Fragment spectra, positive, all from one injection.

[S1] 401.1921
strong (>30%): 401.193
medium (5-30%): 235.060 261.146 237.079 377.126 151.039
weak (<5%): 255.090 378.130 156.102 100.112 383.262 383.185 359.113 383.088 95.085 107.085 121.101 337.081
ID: Low-mass fragments fit 156.102 C8H14NO2+, 121.101 C9H13+, 107.085 C8H11+, 100.112 C6H14N+, 95.085 C7H11+. Retention 4.5 min.

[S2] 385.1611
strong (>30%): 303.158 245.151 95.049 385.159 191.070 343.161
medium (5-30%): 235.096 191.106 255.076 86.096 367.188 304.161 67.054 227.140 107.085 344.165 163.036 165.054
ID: Low-mass fragments fit 107.085 C8H11+, 95.049 C6H7O+, 86.096 C5H12N+, 67.054 C5H7+. Retention 4.3 min.

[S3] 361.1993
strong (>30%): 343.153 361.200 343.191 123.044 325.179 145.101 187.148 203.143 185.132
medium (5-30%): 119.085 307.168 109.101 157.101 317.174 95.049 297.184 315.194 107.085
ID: C21H29O5+; most likely C21H28O5 as [M+H]+. No structure assigned. Retention 4.5 min.
Fragment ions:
- m/z 95.049 C6H7O+
- m/z 107.085 C8H11+
- m/z 109.101 C8H13+
- m/z 119.085 C9H11+
- m/z 123.044 C7H7O2+
- m/z 145.101 C11H13+
- m/z 157.101 C12H13+
- m/z 185.132 C14H17+
- m/z 187.148 C14H19+
- m/z 203.143 C14H19O+
- m/z 297.184 C20H25O2+
- m/z 307.168 C21H23O2+
- m/z 315.194 C20H27O3+
- m/z 317.174 C19H25O4+
- m/z 325.179 C21H25O3+
- m/z 343.191 C21H27O4+
- m/z 361.200 C21H29O5+ precursor

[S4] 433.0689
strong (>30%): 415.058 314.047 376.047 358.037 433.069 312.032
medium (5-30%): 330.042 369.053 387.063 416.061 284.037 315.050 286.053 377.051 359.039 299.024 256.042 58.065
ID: Likely iron adduct ion: FeC18H21N2O7+. Retention 4.5 min.

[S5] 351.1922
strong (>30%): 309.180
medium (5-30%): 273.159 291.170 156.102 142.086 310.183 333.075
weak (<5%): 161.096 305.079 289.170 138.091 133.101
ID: Low-mass fragments fit 156.102 C8H14NO2+, 142.086 C7H12NO2+. Retention 4.4 min.

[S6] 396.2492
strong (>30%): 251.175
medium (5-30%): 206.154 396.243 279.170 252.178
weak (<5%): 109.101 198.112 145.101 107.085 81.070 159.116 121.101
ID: Ion formula probably C20H34N3O5+. Retention 4.3 min.
Fragment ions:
- m/z 206.154 C13H20NO+
- m/z 251.175 C14H23N2O2+
- m/z 279.170 C15H23N2O3+

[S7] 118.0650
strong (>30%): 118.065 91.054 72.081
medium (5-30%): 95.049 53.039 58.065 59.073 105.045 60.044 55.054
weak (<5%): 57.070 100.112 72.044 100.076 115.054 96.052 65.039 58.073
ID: Ion formula probably C8H8N+. Retention 4.4 min.

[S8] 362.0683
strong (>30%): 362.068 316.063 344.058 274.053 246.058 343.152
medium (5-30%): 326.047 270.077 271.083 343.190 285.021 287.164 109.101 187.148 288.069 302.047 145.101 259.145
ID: Likely iron adduct ion: FeC16H20NO5+. Retention 4.4 min.

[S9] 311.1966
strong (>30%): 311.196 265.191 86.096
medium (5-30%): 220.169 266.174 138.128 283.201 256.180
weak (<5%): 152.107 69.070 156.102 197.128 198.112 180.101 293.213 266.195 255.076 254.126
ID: Ion formula probably C16H27N2O4+. This scan alone may not settle the call. Retention 4.4 min.
Fragment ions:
- m/z 69.070 C5H9+
- m/z 86.096 C5H12N+
- m/z 138.128 C9H16N+
- m/z 152.107 C9H14NO+
- m/z 156.102 C8H14NO2+
- m/z 180.101 C10H14NO2+
- m/z 197.128 C10H17N2O2+
- m/z 198.112 C10H16NO3+
- m/z 220.169 C14H22NO+
- m/z 265.191 C15H25N2O2+
- m/z 266.174 C15H24NO3+
- m/z 283.201 C15H27N2O3+
- m/z 311.196 C16H27N2O4+ precursor

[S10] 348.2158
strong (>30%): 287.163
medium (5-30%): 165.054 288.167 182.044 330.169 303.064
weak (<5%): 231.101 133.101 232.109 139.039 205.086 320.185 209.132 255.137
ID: Formula candidates: C20H30NO4+ (79% of fragment height). Assuming C20H30NO4+: peaks explained: 287.163 C18H23O3+, 182.044 C8H8NO4+, 165.054 C9H9O3+. Retention 4.4 min.

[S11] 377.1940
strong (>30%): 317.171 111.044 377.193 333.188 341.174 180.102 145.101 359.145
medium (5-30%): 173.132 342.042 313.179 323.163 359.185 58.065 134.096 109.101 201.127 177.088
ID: C21H29O6+; most likely C21H28O6 as [M+H]+. No structure assigned. This scan alone may not settle the call. Retention 4.4 min.
Ranked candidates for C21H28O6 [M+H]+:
- CC1CC2=C(CC3C(C)(CCC4(O)C(C)(C)C5OC5C(=O)C34C)O2)C(=O)O1, p=13%
- CC(=CCCC(C)C1=CCC2(C)OC3=C(CC12)C(=O)C(O)CC3O)C(=O)O (in silico), p=3%
- not listed, p=84%
Fragment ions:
- m/z 109.101 C8H13+
- m/z 111.044 C6H7O2+
- m/z 145.101 C11H13+
- m/z 173.132 C13H17+
- m/z 201.127 C14H17O+
- m/z 313.179 C20H25O3+
- m/z 323.163 C21H23O3+
- m/z 341.174 C21H25O4+
- m/z 359.185 C21H27O5+
- m/z 377.193 C21H29O6+ precursor

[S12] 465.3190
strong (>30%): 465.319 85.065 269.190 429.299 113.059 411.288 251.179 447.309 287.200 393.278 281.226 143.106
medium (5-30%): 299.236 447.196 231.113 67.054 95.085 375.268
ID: C27H45O6+; most likely C27H44O6 as [M+H]+. No structure assigned. Retention 4.5 min.
Fragment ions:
- m/z 67.054 C5H7+
- m/z 85.065 C5H9O+
- m/z 95.085 C7H11+
- m/z 113.059 C6H9O2+
- m/z 143.106 C8H15O2+
- m/z 251.179 C19H23+
- m/z 287.200 C19H27O2+
- m/z 299.236 C21H31O+
- m/z 375.268 C27H35O+
- m/z 393.278 C27H37O2+
- m/z 411.288 C27H39O3+
- m/z 429.299 C27H41O4+
- m/z 447.309 C27H43O5+
- m/z 465.319 C27H45O6+ precursor

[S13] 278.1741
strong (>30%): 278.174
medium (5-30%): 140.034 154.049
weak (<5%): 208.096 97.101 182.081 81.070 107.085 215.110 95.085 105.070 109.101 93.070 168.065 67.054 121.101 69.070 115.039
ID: C16H24NO3+; most likely C16H23NO3 as [M+H]+. No structure assigned. Retention 4.5 min.
Ranked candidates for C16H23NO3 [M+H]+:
- Cordypyridone B, C=CC1(C)CC(C)CC(C)C1c1c(O)ccn(O)c1=O, p=33%
- CC1CC(C)C2c3c(ccn(O)c3=O)OC(C)C2(C)C1, p=16%
- C=CCC1CC(C)CC(C)C1c1c(O)ccn(O)c1=O, p=12%
- Hypocrellutin A, CC1CC(C)C2c3c(ccn(O)c3=O)OC(C)(C1)C2C, p=10%
- not listed, p=29%
Fragment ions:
- m/z 67.054 C5H7+
- m/z 69.070 C5H9+
- m/z 81.070 C6H9+
- m/z 93.070 C7H9+
- m/z 95.085 C7H11+
- m/z 97.101 C7H13+
- m/z 105.070 C8H9+
- m/z 107.085 C8H11+
- m/z 109.101 C8H13+
- m/z 115.039 C5H7O3+
- m/z 121.101 C9H13+
- m/z 140.034 C6H6NO3+
- m/z 154.049 C7H8NO3+
- m/z 168.065 C8H10NO3+
- m/z 182.081 C9H12NO3+
- m/z 208.096 C11H14NO3+
- m/z 278.174 C16H24NO3+ precursor

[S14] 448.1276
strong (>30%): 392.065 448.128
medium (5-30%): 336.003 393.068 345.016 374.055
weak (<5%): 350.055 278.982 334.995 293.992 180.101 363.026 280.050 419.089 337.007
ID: Reads as metal adduct ion. Retention 4.5 min.

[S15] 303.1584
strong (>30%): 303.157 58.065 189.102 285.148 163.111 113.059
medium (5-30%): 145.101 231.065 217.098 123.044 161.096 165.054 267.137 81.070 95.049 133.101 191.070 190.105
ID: The ion is C18H23O4+. Retention 4.5 min.
Fragment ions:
- m/z 81.070 C6H9+
- m/z 95.049 C6H7O+
- m/z 113.059 C6H9O2+
- m/z 123.044 C7H7O2+
- m/z 133.101 C10H13+
- m/z 145.101 C11H13+
- m/z 161.096 C11H13O+
- m/z 163.111 C11H15O+
- m/z 165.054 C9H9O3+
- m/z 191.070 C11H11O3+
- m/z 231.065 C13H11O4+
- m/z 267.137 C18H19O2+
- m/z 285.148 C18H21O3+
- m/z 303.157 C18H23O4+ precursor

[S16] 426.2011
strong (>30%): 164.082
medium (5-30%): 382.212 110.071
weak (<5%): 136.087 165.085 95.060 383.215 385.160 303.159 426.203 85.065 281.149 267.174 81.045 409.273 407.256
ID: Precursor loses CO2 to 382.212. Formula candidates: C23H28N3O5+ (81% of fragment height). The first would be C23H27N3O5 as [M+H]+. Assuming C23H28N3O5+: main product ions: 382.212 C22H28N3O3+, 164.082 C8H10N3O+, 136.087 C7H10N3+, 110.071 C5H8N3+, 95.060 C5H7N2+. Retention 4.5 min.

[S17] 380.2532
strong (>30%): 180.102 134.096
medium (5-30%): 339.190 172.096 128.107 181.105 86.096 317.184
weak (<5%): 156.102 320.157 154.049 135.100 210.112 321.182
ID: Ion formula probably C20H34N3O4+. Retention 4.4 min.
Fragment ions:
- m/z 86.096 C5H12N+
- m/z 128.107 C7H14NO+
- m/z 134.096 C9H12N+
- m/z 172.096 C8H14NO3+
- m/z 180.102 C10H14NO2+
- m/z 317.184 C18H25N2O3+

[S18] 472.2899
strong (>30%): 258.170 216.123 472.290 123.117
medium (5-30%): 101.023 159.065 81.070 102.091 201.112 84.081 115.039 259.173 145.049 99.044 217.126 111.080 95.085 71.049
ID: Ion formula probably C24H42NO8+. This scan alone may not settle the call. Retention 4.5 min.
Fragment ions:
- m/z 71.049 C4H7O+
- m/z 81.070 C6H9+
- m/z 84.081 C5H10N+
- m/z 95.085 C7H11+
- m/z 99.044 C5H7O2+
- m/z 101.023 C4H5O3+
- m/z 102.091 C5H12NO+
- m/z 111.080 C7H11O+
- m/z 115.039 C5H7O3+
- m/z 123.117 C9H15+
- m/z 145.049 C6H9O4+
- m/z 159.065 C7H11O4+
- m/z 201.112 C10H17O4+
- m/z 216.123 C10H18NO4+
- m/z 258.170 C13H24NO4+
- m/z 472.290 C24H42NO8+ precursor

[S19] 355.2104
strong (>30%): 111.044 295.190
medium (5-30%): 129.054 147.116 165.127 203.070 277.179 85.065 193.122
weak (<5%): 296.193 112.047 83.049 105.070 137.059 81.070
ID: C19H31O6+; most likely C19H30O6 as [M+H]+. No structure assigned. Retention 4.4 min.
Fragment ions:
- m/z 85.065 C5H9O+
- m/z 111.044 C6H7O2+
- m/z 129.054 C6H9O3+
- m/z 147.116 C11H15+
- m/z 165.127 C11H17O+
- m/z 193.122 C12H17O2+
- m/z 277.179 C17H25O3+
- m/z 295.190 C17H27O4+

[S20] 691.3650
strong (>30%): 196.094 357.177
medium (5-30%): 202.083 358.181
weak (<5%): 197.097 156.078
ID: Ion formula probably C36H52N4NaO8+. Retention 4.4 min.
Fragment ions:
- m/z 196.094 C8H15NNaO3+
- m/z 202.083 C10H13NNaO2+

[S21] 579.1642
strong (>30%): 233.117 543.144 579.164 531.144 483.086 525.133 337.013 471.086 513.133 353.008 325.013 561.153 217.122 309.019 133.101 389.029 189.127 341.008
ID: Precursor loses H2O to 561.153, 2 H2O to 543.144, 3 H2O to 525.133. Formula candidates: C34H27O9+ (94% of fragment height). Assuming C34H27O9+: assigned ions: 561.153 C34H25O8+, 543.144 C34H23O7+, 531.144 C33H23O7+, 525.133 C34H21O6+, 513.133 C33H21O6+, 233.117 C14H17O3+, 217.122 C14H17O2+, 133.101 C10H13+. Retention 4.4 min.

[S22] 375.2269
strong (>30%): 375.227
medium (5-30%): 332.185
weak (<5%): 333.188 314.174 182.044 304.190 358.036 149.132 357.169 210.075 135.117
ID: Ion formula probably C21H31N2O4+. Another ion of the same compound would help confirm this. Retention 4.4 min.
Fragment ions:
- m/z 182.044 C8H8NO4+
- m/z 304.190 C18H26NO3+
- m/z 314.174 C19H24NO3+
- m/z 332.185 C19H26NO4+
- m/z 375.227 C21H31N2O4+ precursor

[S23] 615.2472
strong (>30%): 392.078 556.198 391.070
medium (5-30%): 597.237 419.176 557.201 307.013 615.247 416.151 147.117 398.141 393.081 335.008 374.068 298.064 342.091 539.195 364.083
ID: Precursor loses H2O to 597.237. Formula candidates: C38H35N2O6+ (88% of fragment height); C30H39N4O8S+ (92% of fragment height). The first would be C38H34N2O6 as [M+H]+. Assuming C38H35N2O6+: fragment formulas: 597.237 C38H33N2O5+, 539.195 C35H27N2O4+, 419.176 C28H23N2O2+, 147.117 C11H15+. Retention 4.5 min.

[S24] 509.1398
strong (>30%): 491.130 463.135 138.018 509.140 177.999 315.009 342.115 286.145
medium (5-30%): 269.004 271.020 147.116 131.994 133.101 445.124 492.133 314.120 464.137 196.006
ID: C25H26NaO10+; most likely C25H26O10 as [M+Na]+. No structure assigned. This scan alone may not settle the call. Retention 4.4 min.
Fragment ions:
- m/z 133.101 C10H13+
- m/z 147.116 C11H15+
- m/z 271.020 C12H8NaO6+
- m/z 315.009 C13H8NaO8+
- m/z 445.124 C24H22NaO7+
- m/z 463.135 C24H24NaO8+
- m/z 491.130 C25H24NaO9+
- m/z 509.140 C25H26NaO10+ precursor

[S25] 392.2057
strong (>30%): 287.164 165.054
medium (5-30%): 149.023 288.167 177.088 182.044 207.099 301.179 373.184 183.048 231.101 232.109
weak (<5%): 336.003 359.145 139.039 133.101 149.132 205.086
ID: Ion formula probably C21H30NO6+. Retention 4.3 min.
Fragment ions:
- m/z 133.101 C10H13+
- m/z 139.039 C7H7O3+
- m/z 149.023 C8H5O3+
- m/z 165.054 C9H9O3+
- m/z 182.044 C8H8NO4+
- m/z 231.101 C14H15O3+
- m/z 287.164 C18H23O3+
- m/z 301.179 C19H25O3+

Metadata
Organism or sample type: Alternaria
Acquired on: Q Exactive
Sample: method: C18 reverse phase, positive ESI, Q Exactive; material: fungal culture extract; time: 3 weeks; extract: ethyl acetate
Dataset: Chemical and Genetic Fungal Diversity
Keywords: LCMS, ALTERNARIA
